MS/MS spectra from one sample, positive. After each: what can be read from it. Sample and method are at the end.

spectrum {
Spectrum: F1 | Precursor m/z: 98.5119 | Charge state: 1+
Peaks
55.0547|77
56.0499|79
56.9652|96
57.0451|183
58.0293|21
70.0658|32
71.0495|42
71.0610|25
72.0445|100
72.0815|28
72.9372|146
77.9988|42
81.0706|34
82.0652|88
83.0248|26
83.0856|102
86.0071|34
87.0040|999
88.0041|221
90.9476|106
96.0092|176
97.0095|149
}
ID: No confident match or formula. RT = 5.1 min

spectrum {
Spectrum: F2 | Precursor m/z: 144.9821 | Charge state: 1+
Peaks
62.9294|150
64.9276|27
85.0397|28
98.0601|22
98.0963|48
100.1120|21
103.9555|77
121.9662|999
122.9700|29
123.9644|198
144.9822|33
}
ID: Likely inorganic or metal-containing ion. Confidence 0.80. RT = 5.1 min

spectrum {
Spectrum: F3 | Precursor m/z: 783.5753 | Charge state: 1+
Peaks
81.0700|47 (C6H9+)
95.0855|45 (C7H11+)
107.0854|36
109.1012|42 (C8H13+)
121.1012|39
135.1170|62 (C10H15+)
147.1169|46 (C11H15+)
149.1325|51 (C11H17+)
161.1324|49 (C12H17+)
175.1482|52 (C13H19+)
189.1639|40 (C14H21+)
195.1382|54 (C12H19O2+)
215.1794|74 (C16H23+)
221.1536|51 (C14H21O2+)
229.1946|40
243.2104|39
247.1688|48 (C16H23O2+)
261.1839|38
309.2563|45 (C23H33+)
321.2567|58 (C24H33+)
337.2521|79 (C24H33O+)
339.2679|132 (C24H35O+)
355.2629|222 (C24H35O2+)
356.2663|84
357.2785|999 (C24H37O2+)
358.2818|152
373.2735|126 (C24H37O3+)
374.2772|44
}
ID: Tentative composition C48H79O8+. Confidence 0.58. RT = 5.1 min.
Chance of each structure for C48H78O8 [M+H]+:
CC(CCC(=O)O)C1CCC2C3C(O)CC4CC(OC(=O)CCC(C)C5CCC6C7C(O)CC8CC(O)CCC8(C)C7CC(O)C56C)CCC4(C)C3CCC12C: 8%
CC(CCC(=O)OC1CCC2(C)C(C1)CC(O)C1C2CC(O)C2(C)C(C(C)CCC(=O)O)CCC12)C1CCC2C3CCC4CC(O)CCC4(C)C3CC(O)C12C: 3%
none of these: 89%

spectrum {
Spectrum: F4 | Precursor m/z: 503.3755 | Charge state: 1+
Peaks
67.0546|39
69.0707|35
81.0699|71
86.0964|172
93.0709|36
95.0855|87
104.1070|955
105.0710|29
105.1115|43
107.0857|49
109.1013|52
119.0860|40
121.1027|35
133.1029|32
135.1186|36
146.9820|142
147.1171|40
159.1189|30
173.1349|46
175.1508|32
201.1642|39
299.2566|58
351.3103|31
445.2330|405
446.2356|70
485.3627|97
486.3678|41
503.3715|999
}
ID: Fragments with one fitting formula: 109.1013 C8H13+, 107.0857 C8H11+, 104.1070 C5H14NO+, 95.0855 C7H11+, 86.0964 C5H12N+, 81.0699 C6H9+. Often a marker: 104.1070 (choline), 86.0964 (leucine or isoleucine immonium); isomers are possible. RT = 5.1 min

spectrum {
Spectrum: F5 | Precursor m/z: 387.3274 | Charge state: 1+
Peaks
60.0812|118
69.0704|23
81.0699|43 (C6H9+)
85.0285|999 (C4H5O2+)
86.0318|93
95.0854|49 (C7H11+)
97.1011|40 (C7H13+)
107.0854|30
109.1012|40
113.0961|45 (C7H13O+)
121.1012|28
133.1013|24
135.1171|26
144.1019|26
145.1011|37
147.1169|73 (C11H15+)
149.0962|35
159.1167|25
161.1324|31
255.2103|35
325.2517|72 (C23H33O+)
327.2522|52
328.2567|25
351.3044|62 (C26H39+)
353.2466|46
369.3164|38
371.2572|58
387.3298|198 (precursor)
}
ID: Tentative composition C26H43O2+. Another ion of the same compound would help confirm this. Confidence 0.63. RT = 5.1 min

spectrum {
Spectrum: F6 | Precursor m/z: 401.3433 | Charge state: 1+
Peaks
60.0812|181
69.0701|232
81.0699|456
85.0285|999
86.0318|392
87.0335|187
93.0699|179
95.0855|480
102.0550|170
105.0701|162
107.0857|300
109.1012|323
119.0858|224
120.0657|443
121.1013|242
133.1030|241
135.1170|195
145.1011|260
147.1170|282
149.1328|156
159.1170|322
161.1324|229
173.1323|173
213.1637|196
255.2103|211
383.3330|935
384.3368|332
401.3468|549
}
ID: Precursor loses H2O to 383.3330. Fragments with one fitting formula: 173.1323 C13H17+, 161.1324 C12H17+, 159.1170 C12H15+, 149.1328 C11H17+, 147.1170 C11H15+, 145.1011 C11H13+, 135.1170 C10H15+, 121.1013 C9H13+, 120.0657 C4H10NO3+, 119.0858 C9H11+, 109.1012 C8H13+, 107.0857 C8H11+, 105.0701 C8H9+, 102.0550 C4H8NO2+, 95.0855 C7H11+, 93.0699 C7H9+, 85.0285 C4H5O2+, 81.0699 C6H9+, 69.0701 C5H9+, 60.0812 C3H10N+. Often a marker: 85.0285 (the acylcarnitine marker); isomers are possible. RT = 5.1 min

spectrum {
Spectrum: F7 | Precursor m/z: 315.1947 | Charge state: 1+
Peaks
57.0703|230 (C4H9+)
67.0545|71 (C5H7+)
69.0701|60 (C5H9+)
71.0858|200 (C5H11+)
76.0395|60
81.0700|129 (C6H9+)
83.0856|95 (C6H11+)
85.1012|125 (C6H13+)
86.0964|74
95.0855|203 (C7H11+)
97.1012|56 (C7H13+)
104.1070|84
109.1012|108 (C8H13+)
123.1169|63 (C9H15+)
147.0805|55 (C10H11O+)
184.0735|80
187.1119|999 (C13H15O+)
188.1153|161
199.1119|85 (C14H15O+)
213.1275|54 (C15H17O+)
227.1431|66 (C16H19O+)
240.0993|173
252.9554|66
256.0027|420
269.1894|85 (C19H25O+)
276.1341|84
312.0282|171
315.1950|584 (precursor)
}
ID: Tentatively CC(C)c1ccc2c(c1)C(=O)CC1C(C)(C(=O)O)CCCC21C (C20H26O3, [M+H]+). Class: Prenol lipids. Confidence 0.52. RT = 5.2 min.
Chance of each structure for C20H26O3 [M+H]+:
CC(C)c1ccc2c(c1)C(=O)CC1C(C)(C(=O)O)CCCC21C: 52%
CC(C)c1ccc2c(c1)C(=O)CC1C(C)(OC=O)CCCC21C: 8%
CC(C)c1ccc2c(c1)C(=O)CC1(C)C(C(=O)O)CCCC21C: 5%
none of these: 35%

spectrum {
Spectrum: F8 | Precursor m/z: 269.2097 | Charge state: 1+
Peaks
55.0183|60 (C3H3O+)
55.0547|54 (C4H7+)
57.0339|53 (C3H5O+)
57.0703|43 (C4H9+)
67.0546|97 (C5H7+)
69.0701|53 (C5H9+)
81.0700|171 (C6H9+)
83.0856|44 (C6H11+)
85.1012|89 (C6H13+)
93.0698|65 (C7H9+)
95.0855|154 (C7H11+)
97.1012|53 (C7H13+)
107.0856|51 (C8H11+)
109.1012|107 (C8H13+)
113.0962|92 (C7H13O+)
121.1012|111 (C9H13+)
123.1170|74 (C9H15+)
125.0962|188 (C8H13O+)
135.1170|72 (C10H15+)
141.0912|59 (C8H13O2+)
141.1275|215 (C9H17O+)
155.1067|999 (C9H15O2+)
156.1100|116
205.1953|40 (C15H25+)
223.2056|167 (C15H27O+)
233.1897|41 (C16H25O+)
251.2001|144 (C16H27O2+)
252.2039|35
}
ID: Tentatively the lipid FA 16:2;O (C16H28O3, [M+H]+). Confidence 0.55. RT = 5.2 min

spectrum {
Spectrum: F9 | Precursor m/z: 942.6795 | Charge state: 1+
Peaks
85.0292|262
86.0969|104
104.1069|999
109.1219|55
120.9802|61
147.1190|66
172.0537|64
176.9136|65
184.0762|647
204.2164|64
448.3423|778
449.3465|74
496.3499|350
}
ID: Fragments with one fitting formula: 104.1069 C5H14NO+, 86.0969 C5H12N+, 85.0292 C4H5O2+. Often a marker: 104.1069 (choline); isomers are possible. RT = 5.2 min

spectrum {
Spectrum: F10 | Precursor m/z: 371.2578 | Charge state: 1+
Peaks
81.0699|65 (C6H9+)
93.0698|53 (C7H9+)
95.0854|61 (C7H11+)
97.0647|83 (C6H9O+)
107.0855|56 (C8H11+)
119.0856|41 (C9H11+)
121.1012|72 (C9H13+)
133.1012|44 (C10H13+)
135.1169|87 (C10H15+)
147.0804|39 (C10H11O+)
147.1169|37 (C11H15+)
149.0961|53 (C10H13O+)
153.0909|47 (C9H13O2+)
157.1011|37 (C12H13+)
159.1167|42 (C12H15+)
161.0959|112 (C11H13O+)
163.1116|53 (C11H15O+)
173.0961|36 (C12H13O+)
173.1324|40 (C13H17+)
175.1118|91 (C12H15O+)
175.1480|65 (C13H19+)
199.1483|63 (C15H19+)
217.1586|95 (C15H21O+)
235.1689|432 (C15H23O2+)
236.1723|77
335.2361|46 (C24H31O+)
353.2472|96 (C24H33O2+)
371.2578|999 (precursor)
}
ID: Likely 3-oxochola-4,6-dien-24-oate, CC(CCC(=O)O)C1CCC2C3C=CC4=CC(=O)CCC4(C)C3CCC12C (C24H34O3, [M+H]+). Confidence 0.86. RT = 5.3 min.
Chance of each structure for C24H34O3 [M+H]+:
3-oxochola-4,6-dien-24-oate, CC(CCC(=O)O)C1CCC2C3C=CC4=CC(=O)CCC4(C)C3CCC12C: 86%
C=CCC1CC2=CC(=O)CCC2(C)C2CCC3(C)C(CC(=O)O)CCC3C12: 3%
none of these: 11%

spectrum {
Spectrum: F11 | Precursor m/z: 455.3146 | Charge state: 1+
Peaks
55.0547|222 (C4H7+)
83.0492|325 (C5H7O+)
86.0965|79
95.0854|121 (C7H11+)
107.0855|100 (C8H11+)
109.1012|100 (C8H13+)
119.0856|112 (C9H11+)
121.1012|99 (C9H13+)
133.1013|72 (C10H13+)
145.1012|103 (C11H13+)
147.1169|88 (C11H15+)
149.0961|999 (C10H13O+)
150.0995|111
159.1168|100 (C12H15+)
161.1324|131 (C12H17+)
173.1325|92 (C13H17+)
175.1481|74 (C13H19+)
185.1327|232 (C14H17+)
187.1483|171 (C14H19+)
191.1431|81 (C13H19O+)
199.1482|93 (C15H19+)
205.1588|100 (C14H21O+)
231.1379|74 (C15H19O2+)
233.1532|107 (C15H21O2+)
391.2993|115 (C28H39O+)
409.3098|274 (C28H41O2+)
410.3139|106
437.3043|167 (C29H41O3+)
}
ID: C29H43O4+; most likely C29H42O4 as [M+H]+. No structure assigned. Confidence 0.84. RT = 5.3 min

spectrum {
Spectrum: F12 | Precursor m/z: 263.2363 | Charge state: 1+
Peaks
57.0703|135 (C4H9+)
67.0545|401 (C5H7+)
69.0701|117 (C5H9+)
81.0700|777 (C6H9+)
83.0856|137 (C6H11+)
93.0698|172 (C7H9+)
95.0855|842 (C7H11+)
97.1012|100 (C7H13+)
105.0699|115 (C8H9+)
107.0855|164 (C8H11+)
109.1012|572 (C8H13+)
119.0856|168 (C9H11+)
121.1012|249 (C9H13+)
123.1169|284 (C9H15+)
133.1013|231 (C10H13+)
135.1169|197 (C10H15+)
137.1326|112 (C10H17+)
147.1169|200 (C11H15+)
149.1325|171 (C11H17+)
161.1323|160 (C12H17+)
163.1479|150 (C12H19+)
165.1638|141 (C12H21+)
175.1481|143 (C13H19+)
179.1794|88 (C13H23+)
189.1638|87 (C14H21+)
245.2260|601 (C18H29+)
246.2295|152
263.2364|999 (precursor)
}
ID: Ion formula C18H31O+; adduct and structure open. Confidence 1.00. RT = 5.3 min

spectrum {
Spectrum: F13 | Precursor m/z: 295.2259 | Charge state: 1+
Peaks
67.0545|422 (C5H7+)
69.0701|357 (C5H9+)
71.0858|319 (C5H11+)
79.0543|313 (C6H7+)
81.0336|243 (C5H5O+)
81.0699|520 (C6H9+)
83.0856|186 (C6H11+)
85.1012|182 (C6H13+)
91.0541|205 (C7H7+)
93.0698|508 (C7H9+)
95.0491|328 (C6H7O+)
95.0854|389 (C7H11+)
99.0804|240 (C6H11O+)
105.0699|245 (C8H9+)
107.0855|371 (C8H11+)
109.1012|256 (C8H13+)
119.0856|186 (C9H11+)
121.1012|250 (C9H13+)
133.1013|287 (C10H13+)
135.1169|283 (C10H15+)
147.1169|254 (C11H15+)
149.1325|167 (C11H17+)
151.1117|594 (C10H15O+)
161.1323|256 (C12H17+)
165.1273|196 (C11H17O+)
179.1430|296 (C12H19O+)
277.2154|999 (C18H29O2+)
278.2189|235
}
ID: C18H31O3+; most likely C18H30O3 as [M+H]+. No structure assigned. Class: Fatty Acyls. Confidence 0.99. RT = 5.3 min

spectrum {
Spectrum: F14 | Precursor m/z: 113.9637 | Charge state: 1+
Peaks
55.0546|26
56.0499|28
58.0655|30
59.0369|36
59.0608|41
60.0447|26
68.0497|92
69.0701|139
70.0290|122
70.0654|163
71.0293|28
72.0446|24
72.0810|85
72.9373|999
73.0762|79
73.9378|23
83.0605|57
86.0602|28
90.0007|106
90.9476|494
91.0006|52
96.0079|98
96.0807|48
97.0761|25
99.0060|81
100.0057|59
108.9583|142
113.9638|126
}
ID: Probably not a sample metabolite as such: iron adduct ion, FeC2H4NO+. A better scan would help confirm this. Confidence 0.95. RT = 5.3 min

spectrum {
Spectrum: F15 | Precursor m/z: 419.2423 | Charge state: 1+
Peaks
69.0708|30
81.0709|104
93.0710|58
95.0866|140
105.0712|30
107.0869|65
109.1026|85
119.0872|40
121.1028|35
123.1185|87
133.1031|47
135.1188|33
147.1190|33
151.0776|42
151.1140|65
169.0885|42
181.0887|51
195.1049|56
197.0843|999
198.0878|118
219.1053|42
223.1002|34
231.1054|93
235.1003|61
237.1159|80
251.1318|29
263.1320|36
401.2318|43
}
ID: Ion formula C24H35O6+; adduct and structure open. A better scan would help confirm this. Some main peaks are unassigned, so the spectrum may be mixed. RT = 5.4 min

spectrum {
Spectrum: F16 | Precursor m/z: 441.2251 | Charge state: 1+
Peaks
57.0703|49 (C4H9+)
69.0701|85 (C5H9+)
71.0857|58 (C5H11+)
81.0699|122 (C6H9+)
83.0856|42 (C6H11+)
85.0284|78 (C4H5O2+)
85.1011|37 (C6H13+)
87.0441|48 (C4H7O2+)
89.0597|53
93.0698|53 (C7H9+)
95.0855|144 (C7H11+)
107.0857|71 (C8H11+)
109.1012|128 (C8H13+)
121.0648|44 (C8H9O+)
121.1013|57 (C9H13+)
123.1167|65 (C9H15+)
135.1168|49 (C10H15+)
149.0961|304 (C10H13O+)
149.1329|38 (C11H17+)
165.0910|772 (C10H13O2+)
166.0948|44
177.0910|38 (C11H13O2+)
191.1071|39 (C12H15O2+)
203.1071|47 (C13H15O2+)
205.1225|91 (C13H17O2+)
283.2636|47
340.3209|79
441.2244|999 (precursor)
}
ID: Tentative composition C24H34NaO6+. Another ion of the same compound would help confirm this. Confidence 0.87. RT = 5.4 min

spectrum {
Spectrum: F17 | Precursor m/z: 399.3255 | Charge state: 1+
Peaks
72.0810|999
81.0700|585 (C6H9+)
83.0856|203 (C6H11+)
85.0285|402 (C4H5O2+)
93.0699|227 (C7H9+)
95.0855|734 (C7H11+)
97.1012|188 (C7H13+)
107.0855|389 (C8H11+)
109.1012|508 (C8H13+)
118.0863|966
119.0852|208 (C9H11+)
121.1013|450 (C9H13+)
123.1169|205 (C9H15+)
133.1013|264 (C10H13+)
135.1169|640 (C10H15+)
147.1169|370 (C11H15+)
149.1325|453 (C11H17+)
161.1324|467 (C12H17+)
163.1481|290 (C12H19+)
175.1481|332 (C13H19+)
189.1639|320 (C14H21+)
201.1640|222 (C15H21+)
203.1796|253 (C15H23+)
215.1794|370 (C16H23+)
243.2103|186 (C18H27+)
323.2727|217 (C24H35+)
359.2943|250 (C24H39O2+)
399.3258|951 (precursor)
}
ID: Ion formula C27H43O2+; adduct and structure open. Class: Steroids and steroid derivatives. Confidence 0.95. RT = 5.4 min.
Chance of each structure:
3-hydroxy-5-cholestenoic acid, CC(CCCC(C)C1CCC2C3CC=C4CC(O)CCC4(C)C3CCC12C)C(=O)O as [M+H-H2O]+: 11%
3beta,7beta-Dihydroxy-5beta-cholestan-26-oic acid, CC(CCCC(C)C1CCC2C3C(O)CC4CC(O)CCC4(C)C3CCC12C)C(=O)O as [M+H-2H2O]+: 8%
CC(CCC(O)C(C)C(=O)O)C1CCC2C3CCC4CC(O)CCC4(C)C3CCC12C as [M+H-2H2O]+: 3%
none of these: 78%

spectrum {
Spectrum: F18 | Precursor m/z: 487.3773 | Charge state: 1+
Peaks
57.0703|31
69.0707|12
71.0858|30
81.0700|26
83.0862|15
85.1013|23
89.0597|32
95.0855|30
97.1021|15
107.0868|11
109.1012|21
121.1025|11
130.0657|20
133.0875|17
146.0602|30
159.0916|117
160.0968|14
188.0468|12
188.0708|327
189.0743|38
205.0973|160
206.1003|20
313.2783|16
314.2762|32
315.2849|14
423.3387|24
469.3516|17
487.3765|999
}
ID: Fragments with one fitting formula: 159.0916 C10H11N2+, 130.0657 C9H8N+, 109.1012 C8H13+, 95.0855 C7H11+, 89.0597 C4H9O2+, 85.1013 C6H13+, 81.0700 C6H9+, 71.0858 C5H11+, 57.0703 C4H9+. Often a marker: 159.0916 (tryptophan immonium); isomers are possible. RT = 5.4 min

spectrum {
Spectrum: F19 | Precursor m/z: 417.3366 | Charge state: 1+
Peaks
67.0545|94 (C5H7+)
69.0701|114 (C5H9+)
81.0700|275 (C6H9+)
83.0856|93 (C6H11+)
93.0698|133 (C7H9+)
95.0854|339 (C7H11+)
97.1012|120 (C7H13+)
107.0855|201 (C8H11+)
109.1012|243 (C8H13+)
121.1013|208 (C9H13+)
123.1183|113
133.1030|127
135.1170|260 (C10H15+)
136.0759|868
147.1173|157 (C11H15+)
149.1326|196 (C11H17+)
153.0408|840
161.1324|167 (C12H17+)
163.1479|101 (C12H19+)
165.0546|643 (C9H9O3+)
175.1483|156 (C13H19+)
182.0814|999
189.1640|111 (C14H21+)
197.0808|115
215.1795|115 (C16H23+)
243.2106|91 (C18H27+)
399.3258|472 (C27H43O2+)
400.3290|161
}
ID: Ion formula C27H45O3+; adduct and structure open. Confidence 0.97. RT = 5.4 min.
Chance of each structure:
Calcitriol, C=C1C(=CC=C2CCCC3(C)C2CCC3C(C)CCCC(C)(C)O)CC(O)CC1O as [M+H]+: 7%
3-hydroxy-5-cholestenoic acid, CC(CCCC(C)C1CCC2C3CC=C4CC(O)CCC4(C)C3CCC12C)C(=O)O as [M+H]+: 6%
CC(CCC(O)C(C)C(=O)O)C1CCC2C3CCC4CC(O)CCC4(C)C3CCC12C as [M+H-H2O]+: 3%
none of these: 84%

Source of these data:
Organism or sample type: Mus musculus
Acquired on: Q-Exactive
Preparation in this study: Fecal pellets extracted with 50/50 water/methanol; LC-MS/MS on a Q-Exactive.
Sample metadata: time: collection 12; extract: 50/50 water/methanol; setting: On counter; cage: 8; material: feces; medium: high-fat diet; dose: 6 weeks; latitude and longitude as deposited: 32.84 N, 117.26 W; genotype: LDLR knockout; treatment: room air control
Data set: Mouse Fecal Metabolites
